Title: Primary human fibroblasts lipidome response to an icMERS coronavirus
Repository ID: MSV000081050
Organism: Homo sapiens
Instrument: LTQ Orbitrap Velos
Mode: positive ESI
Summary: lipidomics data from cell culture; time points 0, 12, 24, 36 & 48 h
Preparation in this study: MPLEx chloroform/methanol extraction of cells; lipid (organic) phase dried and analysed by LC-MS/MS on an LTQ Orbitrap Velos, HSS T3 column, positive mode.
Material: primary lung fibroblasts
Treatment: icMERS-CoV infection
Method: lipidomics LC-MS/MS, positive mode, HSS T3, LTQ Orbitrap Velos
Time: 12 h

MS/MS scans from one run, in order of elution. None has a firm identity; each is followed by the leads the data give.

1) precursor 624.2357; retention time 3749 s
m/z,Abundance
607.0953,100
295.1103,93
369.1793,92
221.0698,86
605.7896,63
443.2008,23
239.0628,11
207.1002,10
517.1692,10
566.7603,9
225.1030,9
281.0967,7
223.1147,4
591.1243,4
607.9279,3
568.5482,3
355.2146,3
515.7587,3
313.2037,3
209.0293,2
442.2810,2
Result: Likely siloxane background ion. This scan alone may not settle the call. Confidence 0.93.

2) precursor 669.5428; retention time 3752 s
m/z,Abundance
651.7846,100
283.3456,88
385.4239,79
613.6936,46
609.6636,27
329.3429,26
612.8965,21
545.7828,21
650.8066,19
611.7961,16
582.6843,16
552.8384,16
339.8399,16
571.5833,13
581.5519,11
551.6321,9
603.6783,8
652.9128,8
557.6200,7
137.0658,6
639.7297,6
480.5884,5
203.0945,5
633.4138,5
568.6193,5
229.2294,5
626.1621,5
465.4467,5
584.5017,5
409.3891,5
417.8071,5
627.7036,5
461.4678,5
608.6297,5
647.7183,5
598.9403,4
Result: Likely inorganic or metal-containing ion. Confidence 0.65.

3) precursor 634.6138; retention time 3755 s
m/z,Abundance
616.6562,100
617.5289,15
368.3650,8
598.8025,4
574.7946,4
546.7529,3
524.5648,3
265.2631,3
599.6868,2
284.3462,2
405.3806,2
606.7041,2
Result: The ion is C41H80NO3+. This scan alone may not settle the call. Some main peaks are unassigned, so the spectrum may be mixed.

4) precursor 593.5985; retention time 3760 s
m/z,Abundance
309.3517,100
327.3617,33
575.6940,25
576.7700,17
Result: Tentative composition C38H77N2O2+. Confidence 0.81.
Peaks: 309.3517: C22H45+; 327.3617: C22H47O+

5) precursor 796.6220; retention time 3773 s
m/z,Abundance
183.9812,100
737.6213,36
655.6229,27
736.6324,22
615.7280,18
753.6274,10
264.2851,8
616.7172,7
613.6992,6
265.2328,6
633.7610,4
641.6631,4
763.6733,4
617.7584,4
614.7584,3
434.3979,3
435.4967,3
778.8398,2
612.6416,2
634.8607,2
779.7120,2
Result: Tentative composition C46H87NO7P+. This scan alone may not settle the call.

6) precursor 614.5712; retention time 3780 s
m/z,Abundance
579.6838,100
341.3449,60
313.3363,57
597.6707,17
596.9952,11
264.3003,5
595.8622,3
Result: The ion is C37H76NO5+. This scan alone may not settle the call. Some main peaks are unassigned, so the spectrum may be mixed.

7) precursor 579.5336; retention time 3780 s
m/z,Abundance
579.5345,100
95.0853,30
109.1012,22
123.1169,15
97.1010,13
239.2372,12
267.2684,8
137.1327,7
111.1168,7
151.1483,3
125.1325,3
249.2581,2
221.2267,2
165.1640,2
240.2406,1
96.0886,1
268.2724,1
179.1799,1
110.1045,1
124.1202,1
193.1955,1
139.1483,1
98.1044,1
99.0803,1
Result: Tentative composition C37H71O4+.
Peaks: 95.0853: C7H11+; 97.1010: C7H13+; 109.1012: C8H13+; 111.1168: C8H15+; 123.1169: C9H15+; 125.1325: C9H17+; 137.1327: C10H17+; 151.1483: C11H19+; 165.1640: C12H21+; 221.2267: C16H29+; 239.2372: C16H31O+; 249.2581: C18H33+; 267.2684: C18H35O+; 579.5345: C37H71O4+ (precursor)

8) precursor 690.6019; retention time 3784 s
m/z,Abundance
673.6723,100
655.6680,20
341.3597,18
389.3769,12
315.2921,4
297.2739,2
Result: Likely inorganic or metal-containing ion. Confidence 0.80.

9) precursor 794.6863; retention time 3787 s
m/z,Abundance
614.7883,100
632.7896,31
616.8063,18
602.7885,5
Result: Tentative composition C48H92NO7+. This scan alone may not settle the call. Some main peaks are unassigned, so the spectrum may be mixed.

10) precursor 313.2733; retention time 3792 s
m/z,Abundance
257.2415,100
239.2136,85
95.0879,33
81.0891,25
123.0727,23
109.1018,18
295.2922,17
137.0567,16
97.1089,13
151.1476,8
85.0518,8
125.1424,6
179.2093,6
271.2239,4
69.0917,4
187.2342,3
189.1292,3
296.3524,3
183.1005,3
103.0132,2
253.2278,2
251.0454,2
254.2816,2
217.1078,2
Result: Tentative composition C19H37O3+. Some main peaks are unassigned, so the spectrum may be mixed.

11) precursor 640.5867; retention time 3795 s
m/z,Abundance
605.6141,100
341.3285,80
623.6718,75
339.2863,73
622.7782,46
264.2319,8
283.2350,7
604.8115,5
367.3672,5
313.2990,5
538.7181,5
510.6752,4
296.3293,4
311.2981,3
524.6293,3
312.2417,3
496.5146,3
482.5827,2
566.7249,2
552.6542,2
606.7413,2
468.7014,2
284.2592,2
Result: Tentative composition C39H78NO5+. Some main peaks are unassigned, so the spectrum may be mixed.

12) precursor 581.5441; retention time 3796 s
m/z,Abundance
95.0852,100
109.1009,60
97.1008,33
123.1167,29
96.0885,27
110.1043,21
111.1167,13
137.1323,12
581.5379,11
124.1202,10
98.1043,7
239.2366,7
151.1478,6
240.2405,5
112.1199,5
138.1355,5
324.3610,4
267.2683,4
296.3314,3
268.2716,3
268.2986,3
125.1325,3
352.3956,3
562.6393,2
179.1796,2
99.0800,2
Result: Formula candidates: C36H73N2OS+ (65% of fragment height). By mass alone: 151.1478 C11H19+, 137.1323 C10H17+, 123.1167 C9H15+, 111.1167 C8H15+, 109.1009 C8H13+, 97.1008 C7H13+, 95.0852 C7H11+.

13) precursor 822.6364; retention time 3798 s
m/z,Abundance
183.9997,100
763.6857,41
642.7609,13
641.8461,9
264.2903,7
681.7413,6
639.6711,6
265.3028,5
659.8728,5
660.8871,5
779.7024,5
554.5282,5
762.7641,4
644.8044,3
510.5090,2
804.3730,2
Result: Tentatively the lipid PC 40:3 (C48H90NO8P, [M+H-H2O]+). Confidence 0.51.
Peaks: 183.9997: C3H7NO6P+; 554.5282: C38H68NO+

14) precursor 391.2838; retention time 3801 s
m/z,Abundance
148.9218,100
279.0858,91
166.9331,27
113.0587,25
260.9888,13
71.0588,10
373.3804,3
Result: Tentative composition C24H39O4+. This scan alone may not settle the call. Some main peaks are unassigned, so the spectrum may be mixed.

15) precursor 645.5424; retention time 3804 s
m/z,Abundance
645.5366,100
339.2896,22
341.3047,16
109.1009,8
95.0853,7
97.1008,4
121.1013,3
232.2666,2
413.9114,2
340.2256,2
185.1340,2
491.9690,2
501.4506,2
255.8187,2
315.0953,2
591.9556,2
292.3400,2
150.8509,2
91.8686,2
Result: Formula candidates: C41H73O5+ (59% of fragment height); C39H74NaO5+ (59% of fragment height). By mass alone: 121.1013 C9H13+, 109.1009 C8H13+, 97.1008 C7H13+, 95.0853 C7H11+.

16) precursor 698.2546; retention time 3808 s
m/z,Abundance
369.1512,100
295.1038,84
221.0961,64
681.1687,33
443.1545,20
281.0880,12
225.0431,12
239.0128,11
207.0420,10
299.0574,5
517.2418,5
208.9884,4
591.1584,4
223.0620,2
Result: Likely siloxane background ion. This scan alone may not settle the call. Confidence 0.93.
